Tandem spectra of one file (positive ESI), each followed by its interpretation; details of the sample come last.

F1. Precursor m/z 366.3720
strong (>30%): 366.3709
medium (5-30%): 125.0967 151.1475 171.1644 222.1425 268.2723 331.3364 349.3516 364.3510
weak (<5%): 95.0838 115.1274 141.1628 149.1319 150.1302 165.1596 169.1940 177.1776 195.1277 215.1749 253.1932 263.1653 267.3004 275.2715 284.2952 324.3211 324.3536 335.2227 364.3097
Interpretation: Ion formula probably C24H48NO+. A better scan would help confirm this. RT = 8.9 min

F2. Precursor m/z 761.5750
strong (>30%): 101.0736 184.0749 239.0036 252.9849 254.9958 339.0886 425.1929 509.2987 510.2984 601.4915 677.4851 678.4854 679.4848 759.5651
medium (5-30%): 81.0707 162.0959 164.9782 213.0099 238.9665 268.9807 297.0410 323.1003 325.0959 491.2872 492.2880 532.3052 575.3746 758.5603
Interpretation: Formula: undetermined. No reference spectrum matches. RT = 8.9 min

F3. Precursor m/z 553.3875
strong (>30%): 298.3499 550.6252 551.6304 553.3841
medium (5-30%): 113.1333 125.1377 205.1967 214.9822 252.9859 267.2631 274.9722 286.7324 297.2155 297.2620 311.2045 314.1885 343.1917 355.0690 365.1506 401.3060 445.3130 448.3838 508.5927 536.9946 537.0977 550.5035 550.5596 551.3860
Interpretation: Ion formula probably C33H54NaO5+. A better scan would help confirm this. Much of the strong signal is not assigned to this ion. RT = 9.1 min

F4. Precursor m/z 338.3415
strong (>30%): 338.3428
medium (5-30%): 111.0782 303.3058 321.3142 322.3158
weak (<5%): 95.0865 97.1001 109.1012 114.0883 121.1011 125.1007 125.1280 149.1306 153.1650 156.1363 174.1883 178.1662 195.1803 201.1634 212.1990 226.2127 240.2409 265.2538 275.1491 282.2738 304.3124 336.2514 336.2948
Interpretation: Composition C22H44NO+; not identified further. RT = 9.0 min

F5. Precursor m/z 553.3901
strong (>30%): 553.3881 [precursor]
medium (5-30%): 313.1797 [C20H25O3+] 314.1865 550.6287 551.6320
weak (<5%): 79.0223 111.1176 [C8H15+] 113.0949 [C7H13O+] 169.1574 [C11H21O+] 207.0270 [C8H8NaO5+] 263.1975 [C15H28NaO2+] 264.2045 267.0146 296.2667 300.0259 315.1881 315.2191 341.2671 345.1909 356.2058 377.3455 383.1921 399.3727 491.4737 550.5504 551.3264 551.3942 551.5089
Interpretation: [M+Na]+ of C33H54O5; a weak lead is vitamin e succinate, Cc1c(C)c2c(c(C)c1OC(=O)CCC(=O)O)CCC(C)(CCCC(C)CCCC(C)CCCC(C)C)O2 or something close to it. A better scan would help confirm this. Estimated probability 0.56. RT = 9.0 min.
Structure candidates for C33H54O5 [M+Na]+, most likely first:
  vitamin e succinate, Cc1c(C)c2c(c(C)c1OC(=O)CCC(=O)O)CCC(C)(CCCC(C)CCCC(C)CCCC(C)C)O2: 0.56
  CC(=O)Oc1c(C)c(C)c2c(c1C)CC(OC(C)=O)C(C)(CCCC(C)CCCC(C)CCCC(C)C)O2: 0.08
  CC(=O)OCC(=O)Oc1c(C)c(C)c2c(c1C)CCC(C)(CCCC(C)CCCC(C)CCCC(C)C)O2: 0.03
  other: 0.33

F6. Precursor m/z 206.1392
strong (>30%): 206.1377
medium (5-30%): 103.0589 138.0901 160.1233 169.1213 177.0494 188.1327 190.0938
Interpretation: Ion formula probably C9H20NO4+. RT = 8.9 min

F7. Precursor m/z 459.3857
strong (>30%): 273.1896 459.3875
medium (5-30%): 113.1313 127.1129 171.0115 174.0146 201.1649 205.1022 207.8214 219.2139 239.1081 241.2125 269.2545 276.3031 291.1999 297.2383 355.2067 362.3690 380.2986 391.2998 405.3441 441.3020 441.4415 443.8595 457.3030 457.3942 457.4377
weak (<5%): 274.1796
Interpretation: Ion formula probably C27H55O3S+. A better scan would help confirm this. RT = 9.0 min

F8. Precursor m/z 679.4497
strong (>30%): 679.4508 [precursor]
medium (5-30%): 239.0051 255.0011 305.0910 327.0771 [C18H16O4P+] 339.0747 340.0835 [C19H17O4P+•] 381.1242 [C22H22O4P+] 383.1384 [C22H24O4P+] 437.1834 438.1884 439.1973 440.2105 [C26H33O4P+•] 493.2538 495.2632 [C30H40O4P+] 511.2602 [C30H40O5P+] 549.3143 [C34H46O4P+] 550.3151 551.3332 567.3261 [C34H48O5P+] 568.3263 605.3765 [C38H54O4P+ loss of C4H10O] 606.3904 623.3895 [C38H56O5P+ loss of C4H8] 624.3938 661.4327 662.4452 [C42H63O4P+•] 677.4922
Interpretation: Ion formula probably C42H64O5P+. A better scan would help confirm this. Estimated probability 0.80. RT = 9.0 min

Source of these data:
Source: Homo sapiens
Acquired on: maXis
Material: saliva
Dentition stage: Mixed
Extract: methanol-water (4:1)
Method: C18 reverse phase, ESI positive, maXis
Clinical group: severe dental caries
Title: Children Saliva
Keywords: Saliva Childhood Caries Health
